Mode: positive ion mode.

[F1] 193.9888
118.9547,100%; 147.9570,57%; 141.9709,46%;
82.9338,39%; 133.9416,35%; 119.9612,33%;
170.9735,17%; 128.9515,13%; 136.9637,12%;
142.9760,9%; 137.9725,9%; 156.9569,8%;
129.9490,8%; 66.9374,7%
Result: Likely inorganic or metal-containing ion. It comes off at 0.3 min.

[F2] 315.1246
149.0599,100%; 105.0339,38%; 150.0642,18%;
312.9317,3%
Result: [M+H]+ of C18H18O5, probably Diethylene glycol dibenzoate, O=C(OCCOCCOC(=O)c1ccccc1)c1ccccc1. It comes off at 0.6 min.
Peak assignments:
  149.0599 C9H9O2+ (*CCOC(=O)c1ccccc1)
  105.0339 C7H5O+ benzoyl
Candidates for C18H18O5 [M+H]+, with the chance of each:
  0.84 Diethylene glycol dibenzoate, O=C(OCCOCCOC(=O)c1ccccc1)c1ccccc1
  0.16 not listed

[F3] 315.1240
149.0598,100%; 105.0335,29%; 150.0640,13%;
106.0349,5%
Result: [M+H]+ of C18H18O5, probably Diethylene glycol dibenzoate, O=C(OCCOCCOC(=O)c1ccccc1)c1ccccc1. It comes off at 0.7 min.
Peak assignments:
  149.0598 C9H9O2+ (*CCOC(=O)c1ccccc1)
  105.0335 C7H5O+ benzoyl
Candidates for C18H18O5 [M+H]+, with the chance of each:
  0.84 Diethylene glycol dibenzoate, O=C(OCCOCCOC(=O)c1ccccc1)c1ccccc1
  0.16 not listed

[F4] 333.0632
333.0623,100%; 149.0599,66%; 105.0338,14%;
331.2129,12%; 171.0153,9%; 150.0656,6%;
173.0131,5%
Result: [M+Na]+ of C12H14N4O4S; probably Sulfadimethoxine, COc1cc(NS(=O)(=O)c2ccc(N)cc2)nc(OC)n1 or a near isomer. Class: Benzene and substituted derivatives. A better scan would help confirm this. It comes off at 3.8 min.
Peak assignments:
  333.0623 C12H14N4NaO4S+ (precursor)
  173.0131 C4H5N4O2S+ (loss of C8H9NaO2)
  171.0153 C4H3N4O4+ (loss of C8H11NaS)
  149.0599 C9H9O2+ (loss of C3H5N4NaO2S)
  105.0338 C7H5O+
Candidates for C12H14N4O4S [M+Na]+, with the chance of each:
  0.23 Sulfadimethoxine, COc1cc(NS(=O)(=O)c2ccc(N)cc2)nc(OC)n1
  0.77 not listed

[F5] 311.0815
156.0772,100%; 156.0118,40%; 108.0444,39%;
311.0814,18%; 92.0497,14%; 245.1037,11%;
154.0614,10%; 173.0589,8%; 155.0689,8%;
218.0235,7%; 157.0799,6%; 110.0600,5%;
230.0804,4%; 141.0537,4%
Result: [M+H]+ of C12H14N4O4S, probably Sulfadimethoxine, COc1cc(NS(=O)(=O)c2ccc(N)cc2)nc(OC)n1. Class: Benzene and substituted derivatives. It comes off at 3.9 min.
Peak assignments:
  311.0814 C12H15N4O4S+ (precursor)
  245.1037 C12H13N4O2+ (loss of H2O2S)
  218.0235 C6H8N3O4S+ (*S(=O)(=O)Nc1cc(OC)nc(OC)n1)
  156.0772 C6H10N3O2+ (*Nc1cc(OC)nc(OC)n1)
  156.0118 C6H6NO2S+ (*S(=O)(=O)c1ccc(N)cc1)
  154.0614 C6H8N3O2+ (*Nc1cc(OC)nc(OC)n1)
  110.0600 C6H8NO+
  108.0444 C6H6NO+
  92.0497 C6H6N+ (*c1ccc(N)cc1)
Candidates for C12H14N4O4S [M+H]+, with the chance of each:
  0.79 Sulfadimethoxine, COc1cc(NS(=O)(=O)c2ccc(N)cc2)nc(OC)n1
  0.09 sulphamoprine, COc1cc(OC)nc(NS(=O)(=O)c2ccc(N)cc2)n1
  0.05 Sulfadoxine, COc1ncnc(NS(=O)(=O)c2ccc(N)cc2)c1OC
  0.07 not listed

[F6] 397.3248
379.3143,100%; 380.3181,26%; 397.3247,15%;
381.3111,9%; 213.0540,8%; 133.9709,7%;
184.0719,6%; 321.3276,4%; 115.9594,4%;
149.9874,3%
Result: Losses from the precursor: H2O to 379.3143. Candidate ion formulas, none certain: C24H46O2P+ 0.09. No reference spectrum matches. It comes off at 5.9 min.

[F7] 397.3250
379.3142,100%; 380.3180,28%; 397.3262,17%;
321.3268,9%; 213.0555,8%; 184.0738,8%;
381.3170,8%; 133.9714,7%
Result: Losses from the precursor: H2O to 379.3142. Candidate ion formulas, none certain: C23H45N2OS+ 0.11. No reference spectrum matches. It comes off at 5.9 min.

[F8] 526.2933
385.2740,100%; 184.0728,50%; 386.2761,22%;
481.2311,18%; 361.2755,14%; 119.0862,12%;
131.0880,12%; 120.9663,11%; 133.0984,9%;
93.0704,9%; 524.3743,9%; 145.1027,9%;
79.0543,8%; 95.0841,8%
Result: Losses from the precursor: C2H8NO4P to 385.2740. Small ions: 119.0862 C9H11+, 93.0704 C7H9+, 79.0543 C6H7+. Formula: undetermined. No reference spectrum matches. It comes off at 6.1 min.

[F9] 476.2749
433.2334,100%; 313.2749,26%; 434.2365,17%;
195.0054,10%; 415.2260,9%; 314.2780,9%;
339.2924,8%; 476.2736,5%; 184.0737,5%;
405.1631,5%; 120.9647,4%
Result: Tentatively the lipid LPE 16:0 (C21H44NO7P, [M+Na]+). It comes off at 6.4 min.
Peak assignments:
  476.2736 C21H44NNaO7P+ (precursor)
  433.2334 C19H39NaO7P+ (loss of C2H5N)
  313.2749 C19H37O3+ (loss of C2H7NNaO4P)

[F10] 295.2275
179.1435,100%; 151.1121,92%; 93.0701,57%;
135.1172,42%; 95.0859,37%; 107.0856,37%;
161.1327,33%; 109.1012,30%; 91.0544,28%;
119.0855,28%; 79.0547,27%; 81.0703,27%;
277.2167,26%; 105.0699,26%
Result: C18H31O3+; most likely C18H30O3 as [M+H]+. No structure assigned. It comes off at 6.6 min.
Peak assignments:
  277.2167 C18H29O2+ (loss of H2O)
  179.1435 C12H19O+ (loss of C6H12O2)
  161.1327 C12H17+ (loss of C6H14O3)
  151.1121 C10H15O+ (loss of C8H16O2)
  135.1172 C10H15+ (loss of C8H16O3)
  119.0855 C9H11+ (loss of C9H20O3)
  109.1012 C8H13+ (loss of C10H18O3)
  107.0856 C8H11+ (loss of C10H20O3)
  105.0699 C8H9+ (loss of C10H22O3)
  95.0859 C7H11+
  93.0701 C7H9+
  91.0544 C7H7+
  81.0703 C6H9+
  79.0547 C6H7+

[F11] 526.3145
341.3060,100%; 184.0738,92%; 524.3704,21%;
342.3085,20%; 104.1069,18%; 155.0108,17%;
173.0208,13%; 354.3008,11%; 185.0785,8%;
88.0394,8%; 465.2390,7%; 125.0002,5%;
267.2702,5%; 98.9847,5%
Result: Tentatively the lipid LPS 18:0 (C24H48NO9P, [M+H]+). It comes off at 7.0 min.
Peak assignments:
  354.3008 C21H40NO3+ (loss of C3H9O6P)
  341.3060 C21H41O3+ (loss of C3H8NO6P)
  184.0738 C5H15NO4P+
  173.0208 C3H10O6P+
  155.0108 C3H8O5P+
  125.0002 C2H6O4P+
  104.1069 C5H14NO+
  98.9847 H4O4P+
  88.0394 C3H6NO2+

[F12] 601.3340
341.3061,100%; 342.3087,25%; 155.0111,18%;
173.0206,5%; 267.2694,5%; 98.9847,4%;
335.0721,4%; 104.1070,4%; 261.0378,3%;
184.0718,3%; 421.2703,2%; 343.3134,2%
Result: Likely the lipid LPI 18:0 (C27H53O12P, [M+H]+). It comes off at 7.1 min.
Peak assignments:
  341.3061 C21H41O3+
  267.2694 C18H35O+
  173.0206 C3H10O6P+
  155.0111 C3H8O5P+

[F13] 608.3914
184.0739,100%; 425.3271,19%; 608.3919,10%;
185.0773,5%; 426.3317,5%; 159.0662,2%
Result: Tentatively the lipid PC 22:1;O (C30H58NO9P, [M+H]+). It comes off at 7.3 min.
Peak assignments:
  608.3919 C30H59NO9P+ (precursor)
  425.3271 C25H45O5+ (loss of C5H14NO4P)
  184.0739 C5H15NO4P+

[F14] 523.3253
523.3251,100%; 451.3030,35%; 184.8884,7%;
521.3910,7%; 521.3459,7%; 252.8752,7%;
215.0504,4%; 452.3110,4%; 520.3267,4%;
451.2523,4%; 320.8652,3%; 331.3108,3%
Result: Ion formula probably C27H48NaO8+. It comes off at 8.8 min.

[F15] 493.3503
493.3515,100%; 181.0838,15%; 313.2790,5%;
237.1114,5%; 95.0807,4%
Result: Ion formula probably C27H50NaO6+. It comes off at 8.8 min.
Peak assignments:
  493.3515 C27H50NaO6+ (precursor)
  181.0838 C8H14NaO3+

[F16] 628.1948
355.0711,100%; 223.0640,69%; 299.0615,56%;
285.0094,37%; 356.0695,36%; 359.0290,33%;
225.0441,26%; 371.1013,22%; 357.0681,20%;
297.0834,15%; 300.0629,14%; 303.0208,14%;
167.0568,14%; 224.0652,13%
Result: Likely siloxane background ion. It comes off at 9.0 min.

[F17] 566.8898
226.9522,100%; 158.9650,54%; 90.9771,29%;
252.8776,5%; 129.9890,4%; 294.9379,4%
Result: Likely inorganic or metal-containing ion. It comes off at 9.4 min.

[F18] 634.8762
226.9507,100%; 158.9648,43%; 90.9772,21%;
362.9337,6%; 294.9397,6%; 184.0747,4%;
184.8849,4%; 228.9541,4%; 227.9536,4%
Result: Likely inorganic or metal-containing ion. It comes off at 9.6 min.

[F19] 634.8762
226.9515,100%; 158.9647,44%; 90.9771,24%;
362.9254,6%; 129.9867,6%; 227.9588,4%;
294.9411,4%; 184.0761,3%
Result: Likely inorganic or metal-containing ion. It comes off at 9.7 min.

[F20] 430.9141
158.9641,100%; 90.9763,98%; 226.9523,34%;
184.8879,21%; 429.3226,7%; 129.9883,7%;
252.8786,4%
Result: Probably not a sample metabolite as such: salt cluster ion, C6H6O12Na7+. It comes off at 9.8 min.

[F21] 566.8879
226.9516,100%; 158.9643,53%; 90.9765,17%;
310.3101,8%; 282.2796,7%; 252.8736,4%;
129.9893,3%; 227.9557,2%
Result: Likely inorganic or metal-containing ion. It comes off at 9.9 min.

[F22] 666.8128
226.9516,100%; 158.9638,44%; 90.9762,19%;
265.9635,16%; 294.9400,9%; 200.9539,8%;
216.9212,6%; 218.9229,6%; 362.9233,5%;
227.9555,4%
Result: Likely inorganic or metal-containing ion. It comes off at 10.0 min.

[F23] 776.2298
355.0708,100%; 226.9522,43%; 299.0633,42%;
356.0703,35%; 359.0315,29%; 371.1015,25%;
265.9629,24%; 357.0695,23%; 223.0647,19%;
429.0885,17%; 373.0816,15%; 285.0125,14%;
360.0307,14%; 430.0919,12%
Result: Likely siloxane background ion. It comes off at 10.0 min.

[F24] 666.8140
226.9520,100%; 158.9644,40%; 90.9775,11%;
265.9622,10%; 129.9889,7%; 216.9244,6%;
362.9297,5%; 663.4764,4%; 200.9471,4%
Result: Likely inorganic or metal-containing ion. It comes off at 10.1 min.

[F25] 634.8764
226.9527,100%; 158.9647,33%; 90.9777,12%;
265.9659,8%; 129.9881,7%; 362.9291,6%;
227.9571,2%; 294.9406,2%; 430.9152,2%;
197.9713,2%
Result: Likely inorganic or metal-containing ion. It comes off at 10.2 min.

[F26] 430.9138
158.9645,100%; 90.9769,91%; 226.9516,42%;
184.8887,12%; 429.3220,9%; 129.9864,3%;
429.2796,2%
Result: Probably not a sample metabolite as such: salt cluster ion, C6H6O12Na7+. It comes off at 10.3 min.

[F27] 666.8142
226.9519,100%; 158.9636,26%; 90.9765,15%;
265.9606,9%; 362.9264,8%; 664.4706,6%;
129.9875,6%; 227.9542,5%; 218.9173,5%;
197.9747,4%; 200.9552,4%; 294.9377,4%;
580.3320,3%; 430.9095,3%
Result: Likely inorganic or metal-containing ion. It comes off at 10.3 min.

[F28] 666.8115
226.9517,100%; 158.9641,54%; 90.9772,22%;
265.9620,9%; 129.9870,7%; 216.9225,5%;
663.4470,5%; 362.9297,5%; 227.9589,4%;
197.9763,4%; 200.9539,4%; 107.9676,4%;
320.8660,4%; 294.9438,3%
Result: Likely inorganic or metal-containing ion. It comes off at 10.3 min.

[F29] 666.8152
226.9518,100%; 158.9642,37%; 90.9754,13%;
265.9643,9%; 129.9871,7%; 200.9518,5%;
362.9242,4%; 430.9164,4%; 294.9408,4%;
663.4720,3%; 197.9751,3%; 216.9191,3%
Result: Likely inorganic or metal-containing ion. It comes off at 10.4 min.

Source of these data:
The study covers: Mus musculus, Trypanosoma cruzi
Instrument: impact
Sample metadata: method: LC-MS C18 positive ESI, maXis Impact
